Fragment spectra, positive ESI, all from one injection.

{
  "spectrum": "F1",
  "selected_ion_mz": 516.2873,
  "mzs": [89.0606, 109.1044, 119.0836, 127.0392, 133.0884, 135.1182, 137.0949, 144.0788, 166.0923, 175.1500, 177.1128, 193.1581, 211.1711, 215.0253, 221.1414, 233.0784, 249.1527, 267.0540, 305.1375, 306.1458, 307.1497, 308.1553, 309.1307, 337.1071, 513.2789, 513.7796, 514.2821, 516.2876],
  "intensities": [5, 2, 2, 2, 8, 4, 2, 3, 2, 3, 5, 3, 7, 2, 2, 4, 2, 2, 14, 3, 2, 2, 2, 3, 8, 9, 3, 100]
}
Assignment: By mass alone: 135.1182 C10H15+, 89.0606 C4H9O2+. Often a marker: 89.0606 (polyethylene glycol unit); isomers are possible. No formula scored well. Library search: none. Observed at 236 s.

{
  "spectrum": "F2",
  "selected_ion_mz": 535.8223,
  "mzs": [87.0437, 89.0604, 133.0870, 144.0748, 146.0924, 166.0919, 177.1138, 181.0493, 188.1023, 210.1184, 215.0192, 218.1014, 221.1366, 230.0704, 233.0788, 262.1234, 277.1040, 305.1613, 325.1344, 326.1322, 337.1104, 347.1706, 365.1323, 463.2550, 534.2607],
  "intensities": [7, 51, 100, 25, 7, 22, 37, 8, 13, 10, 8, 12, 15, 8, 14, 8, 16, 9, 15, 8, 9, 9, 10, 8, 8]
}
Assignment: By mass alone: 89.0604 C4H9O2+, 87.0437 C4H7O2+. Often a marker: 89.0604 (polyethylene glycol unit); isomers are possible. No formula scored well. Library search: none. Observed at 237 s.

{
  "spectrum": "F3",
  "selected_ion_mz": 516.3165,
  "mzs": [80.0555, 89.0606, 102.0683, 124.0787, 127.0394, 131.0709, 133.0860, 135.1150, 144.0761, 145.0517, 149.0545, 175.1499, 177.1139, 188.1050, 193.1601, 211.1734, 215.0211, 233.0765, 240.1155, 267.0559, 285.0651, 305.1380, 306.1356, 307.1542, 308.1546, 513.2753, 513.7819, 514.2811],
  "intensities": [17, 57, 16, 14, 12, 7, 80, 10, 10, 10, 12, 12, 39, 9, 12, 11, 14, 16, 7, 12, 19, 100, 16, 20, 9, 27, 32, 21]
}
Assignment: Tentative composition C26H46NO9+. This scan alone may not settle the call. Observed at 237 s.

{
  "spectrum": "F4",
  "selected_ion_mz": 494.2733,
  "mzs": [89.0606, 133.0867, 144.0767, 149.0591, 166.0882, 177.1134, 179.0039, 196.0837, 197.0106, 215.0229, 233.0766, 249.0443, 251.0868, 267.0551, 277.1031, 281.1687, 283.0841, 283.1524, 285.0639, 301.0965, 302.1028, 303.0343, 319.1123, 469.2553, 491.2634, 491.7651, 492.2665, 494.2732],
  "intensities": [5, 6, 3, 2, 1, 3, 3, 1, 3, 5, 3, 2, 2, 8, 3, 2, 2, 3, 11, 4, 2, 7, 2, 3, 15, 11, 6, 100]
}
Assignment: Tentative composition C24H41NNaO8+. Another ion of the same compound would help confirm this. Observed at 232 s.

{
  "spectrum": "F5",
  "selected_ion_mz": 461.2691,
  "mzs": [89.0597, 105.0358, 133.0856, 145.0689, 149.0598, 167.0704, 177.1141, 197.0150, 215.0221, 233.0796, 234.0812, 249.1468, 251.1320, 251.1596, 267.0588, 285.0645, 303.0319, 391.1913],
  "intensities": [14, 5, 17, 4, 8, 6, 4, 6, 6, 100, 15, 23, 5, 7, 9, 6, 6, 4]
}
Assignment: By mass alone: 89.0597 C4H9O2+. Tentative formulas, best first: C22H41N2O6S+, score 0.12. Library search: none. Observed at 231 s.

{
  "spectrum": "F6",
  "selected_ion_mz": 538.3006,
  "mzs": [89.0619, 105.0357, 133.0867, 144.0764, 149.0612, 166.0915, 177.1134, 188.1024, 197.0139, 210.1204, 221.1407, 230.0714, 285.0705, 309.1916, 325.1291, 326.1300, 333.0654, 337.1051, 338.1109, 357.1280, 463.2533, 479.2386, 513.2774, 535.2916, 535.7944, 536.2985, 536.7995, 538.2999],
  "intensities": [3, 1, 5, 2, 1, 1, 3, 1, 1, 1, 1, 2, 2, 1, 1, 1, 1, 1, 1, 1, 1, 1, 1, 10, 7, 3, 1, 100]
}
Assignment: Tentative composition C26H45NNaO9+. Another ion of the same compound would help confirm this. Observed at 237 s.

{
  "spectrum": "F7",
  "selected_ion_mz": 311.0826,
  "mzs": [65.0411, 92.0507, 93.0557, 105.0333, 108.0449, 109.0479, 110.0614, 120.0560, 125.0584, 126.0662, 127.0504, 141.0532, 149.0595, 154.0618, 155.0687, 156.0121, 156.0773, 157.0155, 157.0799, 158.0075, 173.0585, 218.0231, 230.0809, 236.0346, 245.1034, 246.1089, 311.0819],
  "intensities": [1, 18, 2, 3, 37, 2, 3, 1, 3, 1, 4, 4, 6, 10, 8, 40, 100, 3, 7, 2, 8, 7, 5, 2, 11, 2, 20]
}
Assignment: Likely Sulfadimethoxine, COc1cc(NS(=O)(=O)c2ccc(N)cc2)nc(OC)n1 (C12H14N4O4S, [M+H]+). Observed at 232 s.
Assigned peaks: 92.0507: C6H6N+ | 108.0449: C6H6NO+ | 127.0504: C5H7N2O2+ loss of C7H8N2O2S | 149.0595: C9H9O2+ loss of C3H6N4O2S | 154.0618: C6H8N3O2+ loss of C6H7NO2S | 156.0121: C6H6NO2S+ loss of C6H9N3O2 | 156.0773: C6H10N3O2+ loss of C6H5NO2S | 218.0231: C6H8N3O4S+ loss of C6H7N | 245.1034: C12H13N4O2+ loss of H2O2S | 311.0819: precursor
Chance of each structure for C12H14N4O4S [M+H]+: Sulfadimethoxine, COc1cc(NS(=O)(=O)c2ccc(N)cc2)nc(OC)n1 (79%) | sulphamoprine, COc1cc(OC)nc(NS(=O)(=O)c2ccc(N)cc2)n1 (9%) | Sulfadoxine, COc1ncnc(NS(=O)(=O)c2ccc(N)cc2)c1OC (5%) | something else (7%)

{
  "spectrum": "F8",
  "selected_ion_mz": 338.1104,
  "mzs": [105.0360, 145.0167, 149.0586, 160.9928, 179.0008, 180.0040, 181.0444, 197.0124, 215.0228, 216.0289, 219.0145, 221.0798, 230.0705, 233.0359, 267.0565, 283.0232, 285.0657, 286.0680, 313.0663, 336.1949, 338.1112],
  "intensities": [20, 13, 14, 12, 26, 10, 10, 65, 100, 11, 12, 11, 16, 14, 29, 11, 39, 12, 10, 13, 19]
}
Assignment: Tentative composition C18H18NaO5+. What was isolated is the M+1 isotope of that ion. Observed at 229 s.

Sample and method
Species: Homo sapiens
Acquired on: maXis
Study design: Untargeted metabolomics of late preterm infants sampled at three body sites: skin, oral cavity and stool. The design compares the metabolite profiles of the body sites, with solvent and swab blanks and standard mixes as controls.
Preparation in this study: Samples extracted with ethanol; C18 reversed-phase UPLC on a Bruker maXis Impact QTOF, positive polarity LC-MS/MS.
Method: C18 RP-UPLC maXis Impact positive mode
Clinical group: healthy late preterm infant
Material: skin swab
